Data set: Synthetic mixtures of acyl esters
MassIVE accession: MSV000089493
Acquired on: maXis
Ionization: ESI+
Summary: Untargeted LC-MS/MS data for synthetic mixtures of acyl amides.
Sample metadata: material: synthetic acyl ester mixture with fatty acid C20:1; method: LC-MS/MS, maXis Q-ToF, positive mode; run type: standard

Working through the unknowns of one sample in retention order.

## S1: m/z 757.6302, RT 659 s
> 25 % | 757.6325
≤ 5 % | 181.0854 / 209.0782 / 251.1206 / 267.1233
Tentative composition C46H86NaO6+.
Peaks:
  181.0854 = C10H13O3+
  209.0782 = C9H14NaO4+
  267.1233 = C14H19O5+
  757.6325 = C46H86NaO6+ (precursor)

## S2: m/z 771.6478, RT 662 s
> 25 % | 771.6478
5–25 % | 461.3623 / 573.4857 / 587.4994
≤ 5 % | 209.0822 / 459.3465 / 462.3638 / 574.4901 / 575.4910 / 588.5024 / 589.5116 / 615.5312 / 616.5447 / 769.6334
Tentative composition C47H88NaO6+.
Peaks:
  461.3623 = C29H49O4+
  587.4994 = C36H68NaO4+ loss of C11H20O2
  771.6478 = C47H88NaO6+ (precursor)

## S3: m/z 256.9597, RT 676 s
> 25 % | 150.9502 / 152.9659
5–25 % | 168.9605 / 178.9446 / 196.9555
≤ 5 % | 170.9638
Reads as inorganic or metal-containing ion. Estimated probability 0.80.

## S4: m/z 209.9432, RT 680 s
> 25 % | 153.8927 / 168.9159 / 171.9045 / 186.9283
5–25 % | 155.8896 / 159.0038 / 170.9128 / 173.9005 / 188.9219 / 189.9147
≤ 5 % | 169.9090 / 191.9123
Reads as inorganic or metal-containing ion. Estimated probability 0.80.

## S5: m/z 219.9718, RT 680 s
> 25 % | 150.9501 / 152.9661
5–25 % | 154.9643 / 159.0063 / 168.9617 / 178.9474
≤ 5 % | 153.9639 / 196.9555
Reads as inorganic or metal-containing ion. Estimated probability 0.80.

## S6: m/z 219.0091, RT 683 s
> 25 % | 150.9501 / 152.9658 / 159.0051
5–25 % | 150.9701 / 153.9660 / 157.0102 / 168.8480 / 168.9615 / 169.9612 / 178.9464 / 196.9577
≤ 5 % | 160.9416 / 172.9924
Reads as inorganic or metal-containing ion. Estimated probability 0.80.

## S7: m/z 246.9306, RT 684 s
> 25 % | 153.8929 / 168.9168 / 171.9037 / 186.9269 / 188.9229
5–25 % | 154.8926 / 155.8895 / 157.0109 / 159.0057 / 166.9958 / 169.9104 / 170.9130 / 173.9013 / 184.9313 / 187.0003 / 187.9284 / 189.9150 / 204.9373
Reads as inorganic or metal-containing ion. Estimated probability 0.80.

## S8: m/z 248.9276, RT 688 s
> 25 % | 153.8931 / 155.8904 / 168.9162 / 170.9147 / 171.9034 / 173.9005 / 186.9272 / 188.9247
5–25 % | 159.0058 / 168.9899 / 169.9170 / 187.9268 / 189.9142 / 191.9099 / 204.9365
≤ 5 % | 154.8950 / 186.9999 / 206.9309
Reads as inorganic or metal-containing ion. Estimated probability 0.80.

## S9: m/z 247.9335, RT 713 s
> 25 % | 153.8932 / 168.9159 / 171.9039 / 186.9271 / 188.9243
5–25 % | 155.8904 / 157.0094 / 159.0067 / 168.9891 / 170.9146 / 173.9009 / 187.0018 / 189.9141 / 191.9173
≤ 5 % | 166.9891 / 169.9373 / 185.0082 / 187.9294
Reads as inorganic or metal-containing ion. Estimated probability 0.80.

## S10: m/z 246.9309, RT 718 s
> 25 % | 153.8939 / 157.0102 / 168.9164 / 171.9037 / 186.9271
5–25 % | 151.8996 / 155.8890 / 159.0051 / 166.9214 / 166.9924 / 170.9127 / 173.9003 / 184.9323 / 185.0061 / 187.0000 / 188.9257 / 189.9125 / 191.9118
Reads as inorganic or metal-containing ion. Estimated probability 0.80.
